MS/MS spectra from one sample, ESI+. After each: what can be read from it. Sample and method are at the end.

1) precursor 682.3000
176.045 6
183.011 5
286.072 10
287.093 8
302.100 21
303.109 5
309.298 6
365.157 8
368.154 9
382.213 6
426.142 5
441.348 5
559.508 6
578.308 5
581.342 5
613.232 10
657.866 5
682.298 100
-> Likely formula C40H43NO9 ([M+H]+, ion C40H44NO9+). Class: Quinolines and derivatives. A better scan would help confirm this. Confidence 0.85. Elutes at 647 s.
Structure candidates for C40H43NO9 [M+H]+, most likely first: C=CC(C)(C)c1cc2c(O)c3c(c(C(C)(C)C=C)c2oc1=O)OC(C)(C)CC3c1c(OC)cc(O)c2c(=O)c3ccc(OC)c(OC)c3[nH]c12: 30%; not listed: 70%
Assigned peaks: 286.072 = C15H12NO5+; 302.100 = C16H16NO5+; 365.157 = C19H25O7+; 682.298 = C40H44NO9+ (precursor)

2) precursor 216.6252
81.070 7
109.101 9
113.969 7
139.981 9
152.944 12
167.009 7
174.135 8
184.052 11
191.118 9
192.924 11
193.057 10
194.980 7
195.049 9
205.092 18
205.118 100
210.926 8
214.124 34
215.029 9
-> No annotation. Elutes at 584 s.

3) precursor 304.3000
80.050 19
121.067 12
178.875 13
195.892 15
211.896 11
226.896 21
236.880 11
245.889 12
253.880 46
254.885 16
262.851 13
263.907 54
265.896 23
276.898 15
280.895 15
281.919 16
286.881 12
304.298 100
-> Best ion formula, uncertain: C21H38N+. Much of the strong signal is not assigned to this ion. Elutes at 902 s.

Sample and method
Organism: Citrus sinensis
Instrument: maXis 4G
Preparation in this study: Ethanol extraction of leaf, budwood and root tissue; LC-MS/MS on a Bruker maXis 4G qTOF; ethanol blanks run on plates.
Run details: strain: Hamlin scion; disease rating: 1; genotype: rootstock Swingle; extract: ethanol; material: Roots; health: Survivor; setting: orchard grove
Title: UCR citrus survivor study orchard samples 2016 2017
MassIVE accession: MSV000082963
